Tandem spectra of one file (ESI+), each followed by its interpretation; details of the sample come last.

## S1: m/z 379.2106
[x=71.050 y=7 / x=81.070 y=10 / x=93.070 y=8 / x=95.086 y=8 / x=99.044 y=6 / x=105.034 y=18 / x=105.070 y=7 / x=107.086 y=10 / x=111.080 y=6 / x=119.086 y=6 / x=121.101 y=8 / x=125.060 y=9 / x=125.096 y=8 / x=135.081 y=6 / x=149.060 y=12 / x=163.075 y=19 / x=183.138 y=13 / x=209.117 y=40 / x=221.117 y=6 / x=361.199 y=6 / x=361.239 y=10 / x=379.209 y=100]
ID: Neutral losses: H2O to 361.199. Ranked ion formulas (unconfirmed): C21H31O6+, score 0.77. Top candidate: [M+H]+ of C21H30O6. Under C21H31O6+: main product ions: 221.117 C13H17O3+, 209.117 C12H17O3+, 183.138 C11H19O2+, 163.075 C10H11O2+, 149.060 C9H9O2+, 135.081 C9H11O+, 125.096 C8H13O+, 125.060 C7H9O2+, 121.101 C9H13+, 119.086 C9H11+, 111.080 C7H11O+, 107.086 C8H11+, 105.070 C8H9+, 105.034 C7H5O+, 99.044 C5H7O2+, 95.086 C7H11+, 93.070 C7H9+, 81.070 C6H9+, 71.050 C4H7O+. Retention 4.4 min.

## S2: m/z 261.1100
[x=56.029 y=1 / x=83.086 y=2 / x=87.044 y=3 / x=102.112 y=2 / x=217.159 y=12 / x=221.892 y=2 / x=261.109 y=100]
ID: Low-mass fragments fit 87.044 C4H7O2+, 83.086 C6H11+. Retention 6.8 min.

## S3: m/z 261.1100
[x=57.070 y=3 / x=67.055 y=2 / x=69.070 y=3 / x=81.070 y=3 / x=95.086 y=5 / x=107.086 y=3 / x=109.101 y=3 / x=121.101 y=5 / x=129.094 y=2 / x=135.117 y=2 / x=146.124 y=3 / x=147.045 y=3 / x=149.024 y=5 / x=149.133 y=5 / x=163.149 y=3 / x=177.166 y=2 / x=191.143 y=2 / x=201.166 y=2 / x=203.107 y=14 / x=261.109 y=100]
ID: Low-mass fragments fit 149.133 C11H17+, 135.117 C10H15+, 121.101 C9H13+, 109.101 C8H13+, 107.086 C8H11+, 95.086 C7H11+, 81.070 C6H9+, 69.070 C5H9+, 57.070 C4H9+. Ranked ion formulas (unconfirmed): C13H18NaO4+, score 0.10. Retention 6.2 min.

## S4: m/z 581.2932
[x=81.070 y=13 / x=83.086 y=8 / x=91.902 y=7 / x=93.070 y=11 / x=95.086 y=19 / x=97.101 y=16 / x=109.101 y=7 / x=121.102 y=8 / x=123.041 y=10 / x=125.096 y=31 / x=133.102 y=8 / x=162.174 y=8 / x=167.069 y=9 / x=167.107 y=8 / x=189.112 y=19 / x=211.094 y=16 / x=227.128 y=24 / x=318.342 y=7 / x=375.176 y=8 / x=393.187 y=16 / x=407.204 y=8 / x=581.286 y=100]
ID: Low-mass fragments fit 167.107 C10H15O2+, 133.102 C10H13+, 125.096 C8H13O+, 109.101 C8H13+, 97.101 C7H13+, 95.086 C7H11+, 93.070 C7H9+, 83.086 C6H11+, 81.070 C6H9+. Retention 4.7 min.

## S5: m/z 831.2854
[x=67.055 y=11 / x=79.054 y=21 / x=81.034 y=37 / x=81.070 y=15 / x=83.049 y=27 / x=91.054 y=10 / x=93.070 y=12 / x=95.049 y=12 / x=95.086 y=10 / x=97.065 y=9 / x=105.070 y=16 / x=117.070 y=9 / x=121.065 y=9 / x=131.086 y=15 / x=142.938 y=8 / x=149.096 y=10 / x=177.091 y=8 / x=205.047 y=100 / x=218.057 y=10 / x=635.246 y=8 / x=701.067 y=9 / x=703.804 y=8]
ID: Low-mass fragments fit 149.096 C10H13O+, 131.086 C10H11+, 121.065 C8H9O+, 117.070 C9H9+, 105.070 C8H9+, 97.065 C6H9O+, 95.086 C7H11+, 95.049 C6H7O+, 93.070 C7H9+, 91.054 C7H7+, 83.049 C5H7O+, 81.070 C6H9+, 81.034 C5H5O+, 79.054 C6H7+, 67.055 C5H7+. Retention 3.7 min.

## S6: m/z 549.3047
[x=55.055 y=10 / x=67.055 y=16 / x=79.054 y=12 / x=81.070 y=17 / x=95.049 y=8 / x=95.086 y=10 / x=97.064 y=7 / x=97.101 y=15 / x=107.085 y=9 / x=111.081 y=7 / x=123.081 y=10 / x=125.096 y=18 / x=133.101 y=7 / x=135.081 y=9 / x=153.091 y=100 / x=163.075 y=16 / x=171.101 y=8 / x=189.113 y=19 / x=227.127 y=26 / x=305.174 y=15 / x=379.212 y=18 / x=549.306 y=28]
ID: Low-mass fragments fit 135.081 C9H11O+, 133.101 C10H13+, 125.096 C8H13O+, 123.081 C8H11O+, 111.081 C7H11O+, 107.085 C8H11+, 97.101 C7H13+, 95.086 C7H11+, 95.049 C6H7O+, 81.070 C6H9+, 79.054 C6H7+, 67.055 C5H7+, 55.055 C4H7+. Ranked ion formulas (unconfirmed): C30H45O9+, score 0.21. Retention 4.7 min.

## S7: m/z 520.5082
[x=252.270 y=12 C17H34N+ / x=264.269 y=100 C18H34N+ / x=282.278 y=12 / x=431.943 y=5]
ID: Probably Cer 34:1;O2, C34H67NO3, as [M+H-H2O]+. Retention 8.4 min.

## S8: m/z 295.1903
[x=67.055 y=13 C5H7+ / x=71.049 y=14 C4H7O+ / x=81.070 y=24 C6H9+ / x=93.070 y=18 C7H9+ / x=95.086 y=27 C7H11+ / x=99.080 y=17 C6H11O+ (loss of C11H16O3) / x=107.086 y=19 C8H11+ (loss of C9H16O4) / x=109.101 y=15 C8H13+ (loss of C9H14O4) / x=119.086 y=13 C9H11+ (loss of C8H16O4) / x=121.101 y=23 C9H13+ (loss of C8H14O4) / x=125.060 y=30 C7H9O2+ (loss of C10H18O2) / x=125.096 y=19 C8H13O+ (loss of C9H14O3) / x=127.112 y=29 C8H15O+ (loss of C9H12O3) / x=135.117 y=13 C10H15+ (loss of C7H12O4) / x=155.107 y=12 C9H15O2+ (loss of C8H12O2) / x=163.112 y=18 C11H15O+ (loss of C6H12O3) / x=181.122 y=15 C11H17O2+ (loss of C6H10O2) / x=191.107 y=19 C12H15O2+ (loss of C5H12O2) / x=209.117 y=100 C12H17O3+ (loss of C5H10O) / x=277.180 y=15 C17H25O3+ (loss of H2O) / x=277.216 y=36 / x=295.189 y=43 precursor]
ID: Ion C17H27O4+, likely [M+H]+ of C17H26O4; structure open. Retention 4.3 min.

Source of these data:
Sample origin: Homo sapiens
Mass spectrometer: Q Exactive
Clinical group: Staphylococcus aureus device infection
Method: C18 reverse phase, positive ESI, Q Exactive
Material: saliva swab
Extract: methanol-water (4:1)
Time: day 6
Treatment: bacteriophage therapy with antibiotics
Project: Bacteriophage
